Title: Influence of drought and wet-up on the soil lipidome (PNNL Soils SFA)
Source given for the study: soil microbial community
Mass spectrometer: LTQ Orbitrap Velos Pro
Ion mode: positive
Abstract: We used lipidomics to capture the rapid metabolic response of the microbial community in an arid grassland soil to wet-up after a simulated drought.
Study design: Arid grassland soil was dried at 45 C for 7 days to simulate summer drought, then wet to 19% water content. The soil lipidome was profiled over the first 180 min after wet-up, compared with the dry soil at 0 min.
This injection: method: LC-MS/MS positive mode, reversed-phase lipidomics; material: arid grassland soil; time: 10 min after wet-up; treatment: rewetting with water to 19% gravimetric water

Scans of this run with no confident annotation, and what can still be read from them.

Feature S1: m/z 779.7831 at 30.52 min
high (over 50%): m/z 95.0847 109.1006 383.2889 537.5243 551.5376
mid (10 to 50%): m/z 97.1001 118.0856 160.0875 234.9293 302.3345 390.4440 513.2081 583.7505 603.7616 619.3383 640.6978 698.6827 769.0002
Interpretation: Ion formula probably C51H103O4+.

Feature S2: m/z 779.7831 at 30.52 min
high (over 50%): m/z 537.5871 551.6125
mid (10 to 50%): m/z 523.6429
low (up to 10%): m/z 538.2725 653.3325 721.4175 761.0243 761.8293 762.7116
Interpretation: Ion formula probably C51H103O4+. This scan alone may not settle the call.

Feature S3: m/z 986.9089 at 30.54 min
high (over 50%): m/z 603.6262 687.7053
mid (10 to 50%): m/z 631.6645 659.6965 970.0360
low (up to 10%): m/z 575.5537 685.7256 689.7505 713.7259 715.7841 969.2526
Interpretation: Ion formula probably C63H120NO6+.

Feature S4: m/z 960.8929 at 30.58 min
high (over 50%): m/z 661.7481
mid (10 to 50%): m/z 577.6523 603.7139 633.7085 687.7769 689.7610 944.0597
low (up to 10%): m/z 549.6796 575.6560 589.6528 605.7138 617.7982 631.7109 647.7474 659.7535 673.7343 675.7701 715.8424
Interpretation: Ion formula probably C61H118NO6+.

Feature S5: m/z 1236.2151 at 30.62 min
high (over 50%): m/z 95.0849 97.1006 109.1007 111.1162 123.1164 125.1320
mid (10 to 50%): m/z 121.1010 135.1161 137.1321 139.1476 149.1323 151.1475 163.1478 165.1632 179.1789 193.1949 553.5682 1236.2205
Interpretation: By mass alone: 165.1632 C12H21+, 163.1478 C12H19+, 151.1475 C11H19+, 149.1323 C11H17+, 139.1476 C10H19+, 137.1321 C10H17+, 135.1161 C10H15+, 125.1320 C9H17+, 123.1164 C9H15+, 121.1010 C9H13+, 111.1162 C8H15+, 109.1007 C8H13+, 97.1006 C7H13+, 95.0849 C7H11+.

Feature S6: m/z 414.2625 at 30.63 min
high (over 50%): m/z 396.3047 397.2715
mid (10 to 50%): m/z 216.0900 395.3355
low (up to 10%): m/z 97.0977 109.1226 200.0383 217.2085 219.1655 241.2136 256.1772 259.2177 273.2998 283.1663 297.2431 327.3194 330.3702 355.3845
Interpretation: Composition C25H36NO4+; not identified further. This scan alone may not settle the call. Some main peaks are unassigned, so the spectrum may be mixed.

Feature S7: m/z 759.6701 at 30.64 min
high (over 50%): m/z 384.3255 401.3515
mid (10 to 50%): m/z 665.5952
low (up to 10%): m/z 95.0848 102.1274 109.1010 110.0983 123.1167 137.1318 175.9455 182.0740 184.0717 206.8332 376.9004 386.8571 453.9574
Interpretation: Tentative formulas, best first: C46H87N4O4+ (score 0.12, explains 74%); C44H92N2O5P+ (score 0.10, explains 74%).

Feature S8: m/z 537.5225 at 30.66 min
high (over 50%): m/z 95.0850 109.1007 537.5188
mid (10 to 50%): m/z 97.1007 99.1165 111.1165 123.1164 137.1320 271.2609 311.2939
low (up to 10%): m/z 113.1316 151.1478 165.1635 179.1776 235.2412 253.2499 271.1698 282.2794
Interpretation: Tentative formulas, best first: C35H69O3+ (score 0.82, explains 78%). Top candidate: [M+H]+ of C35H68O3. If C35H69O3+: assigned ions: 311.2939 C20H39O2+, 235.2412 C17H31+, 165.1635 C12H21+, 151.1478 C11H19+, 137.1320 C10H17+, 123.1164 C9H15+, 113.1316 C8H17+, 111.1165 C8H15+, 109.1007 C8H13+, 99.1165 C7H15+, 97.1007 C7H13+, 95.0850 C7H11+.

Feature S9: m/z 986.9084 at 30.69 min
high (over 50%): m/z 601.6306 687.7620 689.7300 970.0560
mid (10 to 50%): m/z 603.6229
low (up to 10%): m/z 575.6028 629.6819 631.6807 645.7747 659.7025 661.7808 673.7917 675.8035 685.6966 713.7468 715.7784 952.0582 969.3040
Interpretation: Ion formula probably C63H120NO6+.

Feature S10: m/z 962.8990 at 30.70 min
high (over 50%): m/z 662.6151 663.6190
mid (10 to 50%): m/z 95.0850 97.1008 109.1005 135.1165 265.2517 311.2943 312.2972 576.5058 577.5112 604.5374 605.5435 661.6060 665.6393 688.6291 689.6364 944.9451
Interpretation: Ion formula probably C61H118NO6+. The selected precursor is its M+2 isotope peak.

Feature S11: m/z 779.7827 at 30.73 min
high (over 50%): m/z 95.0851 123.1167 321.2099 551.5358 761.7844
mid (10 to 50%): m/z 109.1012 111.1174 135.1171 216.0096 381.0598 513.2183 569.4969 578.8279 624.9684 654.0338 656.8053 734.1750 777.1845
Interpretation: Ion formula probably C51H103O4+.

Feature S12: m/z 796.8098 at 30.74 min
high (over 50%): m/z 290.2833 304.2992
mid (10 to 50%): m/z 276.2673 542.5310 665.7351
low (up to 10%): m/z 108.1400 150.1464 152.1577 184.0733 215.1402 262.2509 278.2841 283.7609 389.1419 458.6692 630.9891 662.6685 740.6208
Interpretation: Ion formula probably C51H106NO4+. This ion alone may not settle the call. (p = 0.67).
Peak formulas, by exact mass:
  m/z 276.2673 C19H34N+
  m/z 278.2841 C19H36N+
  m/z 290.2833 C20H36N+
  m/z 304.2992 C21H38N+

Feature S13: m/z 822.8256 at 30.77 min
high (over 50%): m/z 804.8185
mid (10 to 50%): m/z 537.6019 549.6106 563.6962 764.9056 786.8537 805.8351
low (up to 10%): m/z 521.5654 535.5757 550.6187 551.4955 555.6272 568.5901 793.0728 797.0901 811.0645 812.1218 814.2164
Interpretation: Ion formula probably C53H108NO4+.

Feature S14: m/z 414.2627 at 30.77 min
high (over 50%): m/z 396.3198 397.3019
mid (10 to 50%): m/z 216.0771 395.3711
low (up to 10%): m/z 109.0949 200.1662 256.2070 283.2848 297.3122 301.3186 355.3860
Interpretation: Composition C25H36NO4+; not identified further. This scan alone may not settle the call. Some main peaks are unassigned, so the spectrum may be mixed.

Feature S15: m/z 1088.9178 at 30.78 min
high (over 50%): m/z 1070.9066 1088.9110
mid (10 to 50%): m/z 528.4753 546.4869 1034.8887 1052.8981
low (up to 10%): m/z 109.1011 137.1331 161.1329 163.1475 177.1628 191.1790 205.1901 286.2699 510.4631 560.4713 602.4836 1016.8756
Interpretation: Losses from the precursor: H2O to 1070.9066, 2 H2O to 1052.8981, 3 H2O to 1034.8887.

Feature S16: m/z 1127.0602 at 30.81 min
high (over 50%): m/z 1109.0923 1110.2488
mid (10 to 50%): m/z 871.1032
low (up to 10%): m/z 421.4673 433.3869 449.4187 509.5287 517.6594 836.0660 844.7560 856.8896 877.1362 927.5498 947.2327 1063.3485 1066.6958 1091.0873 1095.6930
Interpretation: Ion formula probably C73H140NO6+. This scan alone may not settle the call.

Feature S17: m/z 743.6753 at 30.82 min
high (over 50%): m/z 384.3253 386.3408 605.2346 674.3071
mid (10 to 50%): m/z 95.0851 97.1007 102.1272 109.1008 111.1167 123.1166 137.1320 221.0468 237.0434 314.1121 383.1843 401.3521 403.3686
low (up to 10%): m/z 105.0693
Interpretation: By mass alone: 137.1320 C10H17+, 123.1166 C9H15+, 111.1167 C8H15+, 109.1008 C8H13+, 105.0693 C8H9+, 102.1272 C6H16N+, 97.1007 C7H13+, 95.0851 C7H11+.

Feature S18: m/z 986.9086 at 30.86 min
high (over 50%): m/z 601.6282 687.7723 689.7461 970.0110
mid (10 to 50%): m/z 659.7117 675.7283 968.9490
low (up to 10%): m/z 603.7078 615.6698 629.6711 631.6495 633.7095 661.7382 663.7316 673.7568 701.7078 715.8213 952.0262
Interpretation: Likely formula C63H116O6 ([M+NH4]+, ion C63H120NO6+).

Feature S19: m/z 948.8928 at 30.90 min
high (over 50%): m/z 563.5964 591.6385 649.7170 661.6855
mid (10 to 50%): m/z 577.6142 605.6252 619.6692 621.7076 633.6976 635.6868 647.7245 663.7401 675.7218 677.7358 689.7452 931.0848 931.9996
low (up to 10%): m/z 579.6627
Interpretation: Ion formula probably C60H118NO6+.

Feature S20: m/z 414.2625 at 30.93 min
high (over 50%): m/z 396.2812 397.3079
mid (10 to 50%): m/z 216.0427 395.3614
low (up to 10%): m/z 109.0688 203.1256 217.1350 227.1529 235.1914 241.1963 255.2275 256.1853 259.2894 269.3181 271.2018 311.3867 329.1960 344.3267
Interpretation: Composition C25H36NO4+; not identified further. This scan alone may not settle the call. Some main peaks are unassigned, so the spectrum may be mixed.

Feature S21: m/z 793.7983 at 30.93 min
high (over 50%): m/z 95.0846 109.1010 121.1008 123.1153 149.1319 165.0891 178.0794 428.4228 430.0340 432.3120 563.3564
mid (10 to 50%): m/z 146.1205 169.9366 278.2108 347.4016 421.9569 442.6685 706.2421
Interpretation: Ion formula probably C52H105O4+. This scan alone may not settle the call.

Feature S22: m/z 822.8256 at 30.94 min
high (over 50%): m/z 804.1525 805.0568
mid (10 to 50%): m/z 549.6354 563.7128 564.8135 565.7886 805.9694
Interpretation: Ion formula probably C53H108NO4+. This scan alone may not settle the call.

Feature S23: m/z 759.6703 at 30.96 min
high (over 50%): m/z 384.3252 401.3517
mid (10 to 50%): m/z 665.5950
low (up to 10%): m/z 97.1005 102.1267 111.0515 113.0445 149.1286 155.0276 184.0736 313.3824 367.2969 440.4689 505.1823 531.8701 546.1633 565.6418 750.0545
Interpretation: Tentative formulas, best first: C44H92N2O5P+ (score 0.14, explains 64%).

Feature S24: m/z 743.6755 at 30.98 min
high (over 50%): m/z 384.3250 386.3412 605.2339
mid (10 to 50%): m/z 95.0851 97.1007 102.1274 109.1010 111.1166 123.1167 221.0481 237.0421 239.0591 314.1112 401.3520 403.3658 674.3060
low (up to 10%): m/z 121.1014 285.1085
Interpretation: Ion formula probably C49H88N2NaO+. This scan alone may not settle the call. (p = 0.79).
Peak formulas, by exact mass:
  m/z 95.0851 C7H11+
  m/z 97.1007 C7H13+
  m/z 102.1274 C6H16N+
  m/z 109.1010 C8H13+
  m/z 111.1166 C8H15+
  m/z 121.1014 C9H13+
  m/z 123.1167 C9H15+
  m/z 384.3250 C26H42NO+
  m/z 386.3412 C26H44NO+
  m/z 401.3520 C26H45N2O+

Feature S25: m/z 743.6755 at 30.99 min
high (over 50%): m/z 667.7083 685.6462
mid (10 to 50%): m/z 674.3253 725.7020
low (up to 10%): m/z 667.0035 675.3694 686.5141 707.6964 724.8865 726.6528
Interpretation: Ion formula probably C49H88N2NaO+. This scan alone may not settle the call. (p = 0.86).
Peak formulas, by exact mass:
  m/z 685.6462 C47H84NNa+•
